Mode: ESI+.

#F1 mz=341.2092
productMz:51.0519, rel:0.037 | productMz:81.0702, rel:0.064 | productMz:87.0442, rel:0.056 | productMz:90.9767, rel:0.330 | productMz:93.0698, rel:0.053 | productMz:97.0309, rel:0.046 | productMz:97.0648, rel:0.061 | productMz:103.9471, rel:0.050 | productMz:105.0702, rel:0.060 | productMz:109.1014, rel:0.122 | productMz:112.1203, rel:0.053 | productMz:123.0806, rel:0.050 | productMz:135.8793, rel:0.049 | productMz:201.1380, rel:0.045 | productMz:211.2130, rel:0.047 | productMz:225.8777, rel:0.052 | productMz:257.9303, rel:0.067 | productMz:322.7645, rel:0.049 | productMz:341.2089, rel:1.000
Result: Low-mass fragments fit 123.0806 C8H11O+, 109.1014 C8H13+, 105.0702 C8H9+, 97.0648 C6H9O+, 93.0698 C7H9+, 87.0442 C4H7O2+, 81.0702 C6H9+. It comes off at 5.2 min.

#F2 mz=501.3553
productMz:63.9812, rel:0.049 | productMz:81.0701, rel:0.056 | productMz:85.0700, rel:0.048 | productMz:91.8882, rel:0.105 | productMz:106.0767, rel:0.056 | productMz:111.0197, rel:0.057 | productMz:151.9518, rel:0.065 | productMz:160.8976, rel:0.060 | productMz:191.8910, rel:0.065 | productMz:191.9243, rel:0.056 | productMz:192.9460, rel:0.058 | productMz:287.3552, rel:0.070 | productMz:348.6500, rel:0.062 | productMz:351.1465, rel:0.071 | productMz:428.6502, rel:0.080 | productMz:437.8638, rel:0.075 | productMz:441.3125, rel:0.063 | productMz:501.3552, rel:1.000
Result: Ion formula probably C29H50NaO5+. Another ion of the same compound would help confirm this. It comes off at 5.2 min.

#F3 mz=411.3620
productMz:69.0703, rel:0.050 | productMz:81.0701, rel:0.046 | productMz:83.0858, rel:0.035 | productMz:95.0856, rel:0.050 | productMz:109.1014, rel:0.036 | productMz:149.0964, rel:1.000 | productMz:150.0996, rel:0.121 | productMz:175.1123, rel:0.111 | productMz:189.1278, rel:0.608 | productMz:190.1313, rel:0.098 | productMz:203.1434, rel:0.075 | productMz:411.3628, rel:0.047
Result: Tentatively CC(C)=CCCC(C)CCCC(C)=CCCC1(C)CCc2cc(C)c(C)c(C)c2O1 or a related isomer (C29H46O, [M+H]+). Class: Prenol lipids. Confidence 0.51. It comes off at 5.3 min.
Fragment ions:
m/z 411.3628 C29H47O+ precursor
m/z 203.1434 C14H19O+
m/z 189.1278 C13H17O+
m/z 175.1123 C12H15O+
m/z 149.0964 C10H13O+
m/z 95.0856 C7H11+
m/z 81.0701 C6H9+
m/z 69.0703 C5H9+
Structure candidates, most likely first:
CC(C)=CCCC(C)CCCC(C)=CCCC1(C)CCc2cc(C)c(C)c(C)c2O1 as [M+H]+: 9%
CC(C)=CCCC(C)CCCC(C)CCCC1(C)CCc2c(C)c(O)c(C)c(C)c2O1 as [M+H-H2O]+: 6%
CC(C)=CCCC(C)CCCC(C)=CCCC1(C)CCc2c(C)cc(C)c(C)c2O1 as [M+H]+ (in silico): 3%
not listed: 82%

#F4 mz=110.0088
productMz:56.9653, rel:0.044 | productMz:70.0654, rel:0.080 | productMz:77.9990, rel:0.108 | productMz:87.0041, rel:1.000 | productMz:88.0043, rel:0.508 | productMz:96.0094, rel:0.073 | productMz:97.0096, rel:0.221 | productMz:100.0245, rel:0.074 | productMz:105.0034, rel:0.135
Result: Reads as magnesium adduct ion (MgC3H4NO2+). Confidence 0.94. It comes off at 5.3 min.

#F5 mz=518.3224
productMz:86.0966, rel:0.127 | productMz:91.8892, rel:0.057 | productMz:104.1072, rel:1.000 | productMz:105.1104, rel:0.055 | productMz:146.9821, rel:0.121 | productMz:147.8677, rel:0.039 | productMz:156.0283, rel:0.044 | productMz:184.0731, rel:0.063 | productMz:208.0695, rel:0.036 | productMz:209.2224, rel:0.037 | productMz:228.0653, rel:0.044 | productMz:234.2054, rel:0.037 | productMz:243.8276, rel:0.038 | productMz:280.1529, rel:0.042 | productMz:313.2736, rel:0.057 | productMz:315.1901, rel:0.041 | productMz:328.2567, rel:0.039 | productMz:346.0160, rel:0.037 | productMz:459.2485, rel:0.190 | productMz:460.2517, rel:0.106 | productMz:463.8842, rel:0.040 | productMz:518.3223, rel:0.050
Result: Probably LPC 16:0, C24H50NO7P, as [M+Na]+. Confidence 0.87. It comes off at 5.3 min.
Fragment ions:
m/z 518.3223 C24H50NNaO7P+ precursor
m/z 459.2485 C21H41NaO7P+ loss of C3H9N
m/z 313.2736 C19H37O3+
m/z 146.9821 C2H5NaO4P+
m/z 104.1072 C5H14NO+
m/z 86.0966 C5H12N+

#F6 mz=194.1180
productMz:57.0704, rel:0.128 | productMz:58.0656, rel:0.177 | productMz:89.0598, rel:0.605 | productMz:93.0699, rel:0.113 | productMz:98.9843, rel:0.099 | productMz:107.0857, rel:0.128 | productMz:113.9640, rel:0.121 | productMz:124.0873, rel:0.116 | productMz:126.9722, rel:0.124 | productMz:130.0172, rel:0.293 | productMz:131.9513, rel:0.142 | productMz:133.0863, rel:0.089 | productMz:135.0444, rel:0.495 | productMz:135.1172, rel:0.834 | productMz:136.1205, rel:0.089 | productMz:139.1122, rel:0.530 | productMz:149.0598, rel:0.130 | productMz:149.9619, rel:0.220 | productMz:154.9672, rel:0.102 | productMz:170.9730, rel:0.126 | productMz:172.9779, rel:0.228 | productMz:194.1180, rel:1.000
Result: Ion formula probably C11H16NO2+. A better scan would help confirm this. Confidence 0.78. It comes off at 5.3 min.
Fragment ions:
m/z 194.1180 C11H16NO2+ precursor
m/z 149.0598 C9H9O2+ loss of C2H7N
m/z 139.1122 C9H15O+ loss of C2HNO
m/z 135.1172 C10H15+ loss of CHNO2
m/z 135.0444 C8H7O2+ loss of C3H9N
m/z 107.0857 C8H11+ loss of C3H5NO2
m/z 93.0699 C7H9+ loss of C4H7NO2
m/z 58.0656 C3H8N+ loss of C8H8O2
m/z 57.0704 C4H9+ loss of C7H7NO2
Structure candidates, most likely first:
(3-carboxyphenyl)methyl-trimethylazanium, C[N+](C)(C)Cc1cccc(C(=O)O)c1 as [M]+: 24%
(4-carboxyphenyl)methyl-trimethylazanium, C[N+](C)(C)Cc1ccc(C(=O)O)cc1 as [M]+: 13%
1,3-Benzodioxolylbutanamine, CCC(N)Cc1ccc2c(c1)OCO2 as [M+H]+: 5%
not listed: 58%

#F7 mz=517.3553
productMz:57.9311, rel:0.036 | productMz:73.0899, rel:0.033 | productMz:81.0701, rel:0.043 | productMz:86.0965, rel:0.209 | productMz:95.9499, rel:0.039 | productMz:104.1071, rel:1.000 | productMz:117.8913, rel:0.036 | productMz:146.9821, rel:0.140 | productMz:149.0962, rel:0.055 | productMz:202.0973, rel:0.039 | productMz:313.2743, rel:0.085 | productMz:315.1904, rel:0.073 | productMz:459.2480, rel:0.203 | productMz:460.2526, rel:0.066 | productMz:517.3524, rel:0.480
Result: Low-mass fragments fit 149.0962 C10H13O+, 104.1071 C5H14NO+, 86.0965 C5H12N+. Often a marker: 104.1071 (choline), 86.0965 (leucine or isoleucine immonium); isomers are possible. It comes off at 5.3 min.

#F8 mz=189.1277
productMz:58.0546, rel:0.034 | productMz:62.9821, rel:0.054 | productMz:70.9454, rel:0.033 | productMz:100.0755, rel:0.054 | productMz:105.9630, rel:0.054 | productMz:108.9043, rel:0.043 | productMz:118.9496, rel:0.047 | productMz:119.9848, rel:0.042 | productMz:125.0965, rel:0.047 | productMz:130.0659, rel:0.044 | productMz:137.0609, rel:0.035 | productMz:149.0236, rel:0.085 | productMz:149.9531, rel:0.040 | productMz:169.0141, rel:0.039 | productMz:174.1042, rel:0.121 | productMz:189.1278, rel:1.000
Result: Ion formula probably C13H17O+. A better scan would help confirm this. It comes off at 5.3 min.

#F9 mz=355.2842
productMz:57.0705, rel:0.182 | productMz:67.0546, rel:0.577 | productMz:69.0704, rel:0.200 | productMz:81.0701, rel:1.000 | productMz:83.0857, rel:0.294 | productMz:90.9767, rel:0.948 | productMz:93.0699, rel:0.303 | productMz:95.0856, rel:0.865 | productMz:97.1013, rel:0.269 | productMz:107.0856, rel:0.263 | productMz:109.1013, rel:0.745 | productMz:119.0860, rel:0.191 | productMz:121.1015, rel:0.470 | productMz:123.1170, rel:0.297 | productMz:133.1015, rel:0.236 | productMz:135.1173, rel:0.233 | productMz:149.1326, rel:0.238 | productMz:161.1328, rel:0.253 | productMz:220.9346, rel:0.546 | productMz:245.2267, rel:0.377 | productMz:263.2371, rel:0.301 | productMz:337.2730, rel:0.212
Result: Ion C21H39O4+, likely [M+H]+ of C21H38O4; structure open. Confidence 0.94. It comes off at 5.3 min.
Fragment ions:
m/z 337.2730 C21H37O3+ loss of H2O
m/z 263.2371 C18H31O+ loss of C3H8O3
m/z 245.2267 C18H29+ loss of C3H10O4
m/z 161.1328 C12H17+ loss of C9H22O4
m/z 149.1326 C11H17+
m/z 135.1173 C10H15+
m/z 133.1015 C10H13+
m/z 123.1170 C9H15+
m/z 121.1015 C9H13+
m/z 119.0860 C9H11+
m/z 109.1013 C8H13+
m/z 107.0856 C8H11+
m/z 97.1013 C7H13+
m/z 95.0856 C7H11+
m/z 93.0699 C7H9+
m/z 83.0857 C6H11+
m/z 81.0701 C6H9+
m/z 69.0704 C5H9+
m/z 67.0546 C5H7+
m/z 57.0705 C4H9+

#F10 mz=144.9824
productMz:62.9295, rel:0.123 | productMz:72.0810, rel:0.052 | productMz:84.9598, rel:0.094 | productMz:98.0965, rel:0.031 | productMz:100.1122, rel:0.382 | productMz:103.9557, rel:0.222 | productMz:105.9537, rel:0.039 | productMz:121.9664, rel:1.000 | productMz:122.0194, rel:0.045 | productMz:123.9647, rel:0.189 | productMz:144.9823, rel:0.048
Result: Reads as inorganic or metal-containing ion. Confidence 0.80. It comes off at 5.4 min.

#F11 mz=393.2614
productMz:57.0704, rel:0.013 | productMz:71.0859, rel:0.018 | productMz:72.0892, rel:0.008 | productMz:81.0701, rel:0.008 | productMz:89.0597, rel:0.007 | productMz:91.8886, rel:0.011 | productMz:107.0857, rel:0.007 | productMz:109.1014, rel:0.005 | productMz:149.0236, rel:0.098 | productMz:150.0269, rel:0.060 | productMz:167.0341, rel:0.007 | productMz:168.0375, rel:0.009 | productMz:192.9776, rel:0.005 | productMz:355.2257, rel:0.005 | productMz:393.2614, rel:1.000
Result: Low-mass fragments fit 109.1014 C8H13+, 107.0857 C8H11+, 89.0597 C4H9O2+, 81.0701 C6H9+, 71.0859 C5H11+, 57.0704 C4H9+. It comes off at 5.4 min.

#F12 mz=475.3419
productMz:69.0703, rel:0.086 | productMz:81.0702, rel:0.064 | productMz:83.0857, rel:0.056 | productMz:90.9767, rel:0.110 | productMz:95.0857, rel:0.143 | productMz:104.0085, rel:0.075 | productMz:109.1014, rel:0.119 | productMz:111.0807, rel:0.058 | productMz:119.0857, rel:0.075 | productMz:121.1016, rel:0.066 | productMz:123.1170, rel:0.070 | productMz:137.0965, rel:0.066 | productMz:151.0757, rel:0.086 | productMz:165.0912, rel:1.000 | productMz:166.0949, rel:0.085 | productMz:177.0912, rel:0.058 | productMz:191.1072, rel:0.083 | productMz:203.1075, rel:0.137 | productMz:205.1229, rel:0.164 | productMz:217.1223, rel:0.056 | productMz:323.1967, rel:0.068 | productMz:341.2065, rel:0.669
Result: Ion C29H47O5+, likely [M+H]+ of C29H46O5; structure open. Class: Prenol lipids. Confidence 0.73. It comes off at 5.4 min.
Fragment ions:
m/z 217.1223 C14H17O2+
m/z 205.1229 C13H17O2+
m/z 203.1075 C13H15O2+
m/z 191.1072 C12H15O2+
m/z 177.0912 C11H13O2+
m/z 165.0912 C10H13O2+
m/z 151.0757 C9H11O2+
m/z 137.0965 C9H13O+
m/z 123.1170 C9H15+
m/z 121.1016 C9H13+
m/z 119.0857 C9H11+
m/z 111.0807 C7H11O+
m/z 109.1014 C8H13+
m/z 95.0857 C7H11+
m/z 83.0857 C6H11+
m/z 81.0702 C6H9+
m/z 69.0703 C5H9+

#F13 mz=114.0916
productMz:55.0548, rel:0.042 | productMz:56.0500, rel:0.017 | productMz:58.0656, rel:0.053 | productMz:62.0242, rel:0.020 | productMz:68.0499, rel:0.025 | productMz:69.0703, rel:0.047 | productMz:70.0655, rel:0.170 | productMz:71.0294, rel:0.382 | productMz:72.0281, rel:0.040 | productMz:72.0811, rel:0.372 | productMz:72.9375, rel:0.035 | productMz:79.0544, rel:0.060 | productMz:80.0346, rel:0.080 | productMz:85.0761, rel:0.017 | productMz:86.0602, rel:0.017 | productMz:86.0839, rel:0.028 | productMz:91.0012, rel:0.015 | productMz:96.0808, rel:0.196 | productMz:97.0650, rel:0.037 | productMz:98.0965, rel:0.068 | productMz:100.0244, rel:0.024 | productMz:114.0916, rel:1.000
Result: Ion C6H12NO+, likely [M+H]+ of C6H11NO; structure open. Confidence 0.73. It comes off at 5.4 min.
Fragment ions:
m/z 114.0916 C6H12NO+ precursor
m/z 97.0650 C6H9O+ loss of NH3
m/z 96.0808 C6H10N+ loss of H2O
m/z 86.0602 C4H8NO+ loss of C2H4
m/z 79.0544 C6H7+ loss of H2O + NH3
m/z 72.0811 C4H10N+ loss of C2H2O
m/z 70.0655 C4H8N+ loss of C2H4O
m/z 69.0703 C5H9+ loss of CH3NO
m/z 68.0499 C4H6N+ loss of C2H6O
m/z 58.0656 C3H8N+ loss of C3H4O
m/z 56.0500 C3H6N+ loss of C3H6O
m/z 55.0548 C4H7+ loss of C2H5NO

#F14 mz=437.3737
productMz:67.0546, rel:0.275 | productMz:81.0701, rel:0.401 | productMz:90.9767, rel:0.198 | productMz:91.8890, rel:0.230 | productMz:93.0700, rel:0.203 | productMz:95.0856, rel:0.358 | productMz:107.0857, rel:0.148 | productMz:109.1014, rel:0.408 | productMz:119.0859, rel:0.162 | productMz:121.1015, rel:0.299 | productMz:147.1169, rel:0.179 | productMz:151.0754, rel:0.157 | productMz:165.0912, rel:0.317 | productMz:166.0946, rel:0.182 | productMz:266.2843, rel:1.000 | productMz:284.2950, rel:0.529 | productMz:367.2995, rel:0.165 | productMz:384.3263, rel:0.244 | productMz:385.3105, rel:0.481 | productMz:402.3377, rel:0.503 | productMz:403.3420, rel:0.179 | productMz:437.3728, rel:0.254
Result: Ion formula probably C26H49N2O3+. Confidence 0.70. It comes off at 5.4 min.
Fragment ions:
m/z 437.3728 C26H49N2O3+ precursor
m/z 402.3377 C26H44NO2+ loss of H2O + NH3
m/z 384.3263 C26H42NO+ loss of 2 H2O + NH3
m/z 284.2950 C18H38NO+ loss of C8H11NO2
m/z 266.2843 C18H36N+ loss of C8H13NO3
m/z 165.0912 C10H13O2+
m/z 151.0754 C9H11O2+
m/z 147.1169 C11H15+
m/z 121.1015 C9H13+
m/z 119.0859 C9H11+
m/z 109.1014 C8H13+
m/z 107.0857 C8H11+
m/z 95.0856 C7H11+
m/z 93.0700 C7H9+
m/z 81.0701 C6H9+
m/z 67.0546 C5H7+

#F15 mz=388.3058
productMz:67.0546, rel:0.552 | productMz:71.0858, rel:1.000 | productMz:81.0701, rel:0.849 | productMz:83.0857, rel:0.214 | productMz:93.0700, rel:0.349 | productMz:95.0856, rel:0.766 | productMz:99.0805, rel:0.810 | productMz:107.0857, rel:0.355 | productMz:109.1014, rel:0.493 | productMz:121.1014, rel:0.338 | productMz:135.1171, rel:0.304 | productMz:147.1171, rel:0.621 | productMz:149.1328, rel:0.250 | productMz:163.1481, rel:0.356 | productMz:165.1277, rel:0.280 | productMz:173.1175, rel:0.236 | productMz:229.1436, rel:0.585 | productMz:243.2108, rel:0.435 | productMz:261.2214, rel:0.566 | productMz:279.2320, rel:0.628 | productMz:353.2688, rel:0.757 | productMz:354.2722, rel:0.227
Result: Ion C21H42NO5+, likely [M+NH4]+ of C21H38O5; structure open. Confidence 0.99. It comes off at 5.4 min.
Fragment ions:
m/z 353.2688 C21H37O4+ loss of H2O + NH3
m/z 279.2320 C18H31O2+ loss of C3H11NO3
m/z 261.2214 C18H29O+ loss of C3H13NO4
m/z 243.2108 C18H27+ loss of C3H15NO5
m/z 229.1436 C12H21O4+ loss of C9H21NO
m/z 173.1175 C9H17O3+
m/z 165.1277 C11H17O+
m/z 163.1481 C12H19+
m/z 149.1328 C11H17+
m/z 147.1171 C11H15+
m/z 135.1171 C10H15+
m/z 121.1014 C9H13+
m/z 109.1014 C8H13+
m/z 107.0857 C8H11+
m/z 99.0805 C6H11O+
m/z 95.0856 C7H11+
m/z 93.0700 C7H9+
m/z 83.0857 C6H11+
m/z 81.0701 C6H9+
m/z 71.0858 C5H11+
m/z 67.0546 C5H7+

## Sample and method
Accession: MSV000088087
